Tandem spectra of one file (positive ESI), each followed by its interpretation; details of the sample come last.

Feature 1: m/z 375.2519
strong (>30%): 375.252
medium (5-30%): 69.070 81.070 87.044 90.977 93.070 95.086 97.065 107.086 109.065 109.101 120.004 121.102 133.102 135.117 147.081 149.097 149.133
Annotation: Ion formula probably C21H36NaO4+. Another ion of the same compound would help confirm this. Eluted at 5.5 min.

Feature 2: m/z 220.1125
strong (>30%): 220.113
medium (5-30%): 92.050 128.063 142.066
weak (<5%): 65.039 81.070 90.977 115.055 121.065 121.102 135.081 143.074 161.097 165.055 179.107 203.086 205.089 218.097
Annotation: Assigned ions: 142.066 C10H8N+, 92.050 C6H6N+. [M+H]+ of C16H13N; best candidate, uncertain: N-Phenyl-1-naphthylamine, c1ccc(Nc2cccc3ccccc23)cc1. Class: Naphthalenes. Eluted at 5.5 min.
Chance of each structure for C16H13N [M+H]+: N-Phenyl-1-naphthylamine, c1ccc(Nc2cccc3ccccc23)cc1: 52%; N-phenyl-3H-naphthalen-2-imine, C1=c2ccccc2=CC(=Nc2ccccc2)C1: 22%; other: 26%

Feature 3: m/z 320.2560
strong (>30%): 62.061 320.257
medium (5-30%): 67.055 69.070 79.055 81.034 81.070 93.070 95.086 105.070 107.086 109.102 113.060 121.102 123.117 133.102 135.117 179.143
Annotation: By mass alone: 109.102 C8H13+, 95.086 C7H11+, 81.070 C6H9+, 81.034 C5H5O+, 62.061 C2H8NO+. Eluted at 5.5 min.

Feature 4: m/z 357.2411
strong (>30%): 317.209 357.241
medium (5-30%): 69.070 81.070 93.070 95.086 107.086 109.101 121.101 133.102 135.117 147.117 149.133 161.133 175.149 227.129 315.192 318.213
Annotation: Ion formula probably C21H34NaO3+. May be an in-source fragment. Eluted at 5.5 min.

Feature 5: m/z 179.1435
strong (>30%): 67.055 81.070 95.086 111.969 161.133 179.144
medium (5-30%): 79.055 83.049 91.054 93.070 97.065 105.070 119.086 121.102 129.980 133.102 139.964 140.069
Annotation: Assigned ions: 161.133 C12H17+, 95.086 C7H11+, 81.070 C6H9+, 67.055 C5H7+. Ion formula C12H19O+; adduct and structure open. Eluted at 5.6 min.

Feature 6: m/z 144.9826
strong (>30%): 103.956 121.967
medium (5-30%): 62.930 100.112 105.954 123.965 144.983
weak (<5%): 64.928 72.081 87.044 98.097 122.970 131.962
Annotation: Likely inorganic or metal-containing ion. Eluted at 5.6 min.

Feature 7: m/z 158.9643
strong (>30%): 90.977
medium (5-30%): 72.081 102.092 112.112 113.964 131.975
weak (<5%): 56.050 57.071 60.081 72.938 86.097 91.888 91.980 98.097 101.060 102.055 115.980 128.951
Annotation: Likely inorganic or metal-containing ion. A better scan would help confirm this. Eluted at 5.6 min.

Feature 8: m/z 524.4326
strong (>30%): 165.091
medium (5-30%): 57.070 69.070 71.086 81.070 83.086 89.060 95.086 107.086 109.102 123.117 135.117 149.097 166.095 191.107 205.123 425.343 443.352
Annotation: Fragment formulas: 165.091 C10H13O2+, 81.070 C6H9+. Likely formula C31H54O5 ([M+NH4]+, ion C31H58NO5+). Eluted at 5.6 min.

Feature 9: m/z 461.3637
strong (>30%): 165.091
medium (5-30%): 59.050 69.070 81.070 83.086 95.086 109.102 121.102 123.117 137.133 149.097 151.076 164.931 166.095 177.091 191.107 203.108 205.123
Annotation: Fragment formulas: 165.091 C10H13O2+, 149.097 C10H13O+. [M+H]+ of C29H48O4; a weak lead is 13'-carboxy-alpha-tocopherol, Cc1c(C)c2c(c(C)c1O)CCC(C)(CCCC(C)CCCC(C)CCCC(C)C(=O)O)O2 or something close to it. Class: Prenol lipids. Eluted at 5.6 min.
Chance of each structure for C29H48O4 [M+H]+: 13'-carboxy-alpha-tocopherol, Cc1c(C)c2c(c(C)c1O)CCC(C)(CCCC(C)CCCC(C)CCCC(C)C(=O)O)O2: 52%; other: 48%

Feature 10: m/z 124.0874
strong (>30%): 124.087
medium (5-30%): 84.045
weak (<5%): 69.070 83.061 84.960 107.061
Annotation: Ion formula probably C6H10N3+. Eluted at 5.6 min.

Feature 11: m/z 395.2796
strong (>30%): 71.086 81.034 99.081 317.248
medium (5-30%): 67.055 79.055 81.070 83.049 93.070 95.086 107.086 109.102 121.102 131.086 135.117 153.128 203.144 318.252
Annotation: Likely formula C23H38O5 ([M+H]+, ion C23H39O5+). Another ion of the same compound would help confirm this. Eluted at 5.6 min.

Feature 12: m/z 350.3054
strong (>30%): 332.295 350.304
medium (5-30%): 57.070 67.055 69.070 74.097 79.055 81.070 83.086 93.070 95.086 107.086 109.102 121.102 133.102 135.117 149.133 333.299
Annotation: Mass differences fit H2O to 332.295. By mass alone: 121.102 C9H13+, 109.102 C8H13+, 95.086 C7H11+, 81.070 C6H9+, 67.055 C5H7+. Eluted at 5.6 min.

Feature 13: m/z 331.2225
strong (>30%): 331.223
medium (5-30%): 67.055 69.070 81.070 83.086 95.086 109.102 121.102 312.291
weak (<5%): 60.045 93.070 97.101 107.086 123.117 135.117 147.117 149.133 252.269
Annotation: By mass alone: 121.102 C9H13+, 95.086 C7H11+, 83.086 C6H11+, 81.070 C6H9+, 69.070 C5H9+. Eluted at 5.6 min.

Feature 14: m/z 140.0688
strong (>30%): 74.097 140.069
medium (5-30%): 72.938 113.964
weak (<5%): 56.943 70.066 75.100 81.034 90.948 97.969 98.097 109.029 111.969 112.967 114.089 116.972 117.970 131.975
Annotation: Likely inorganic or metal-containing ion. A better scan would help confirm this. Eluted at 5.6 min.

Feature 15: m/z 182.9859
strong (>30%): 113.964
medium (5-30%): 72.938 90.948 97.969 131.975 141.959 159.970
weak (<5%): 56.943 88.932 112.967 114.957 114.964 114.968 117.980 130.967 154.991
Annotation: Likely inorganic or metal-containing ion. Eluted at 5.7 min.

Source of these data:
Organism: Homo sapiens
Instrument: Q Exactive
Run details: material: feces; extract: methanol-water (1:1); method: Q Exactive, C18 reverse phase, positive mode; material form: lyophilized; treatment: omnivore diet
Study: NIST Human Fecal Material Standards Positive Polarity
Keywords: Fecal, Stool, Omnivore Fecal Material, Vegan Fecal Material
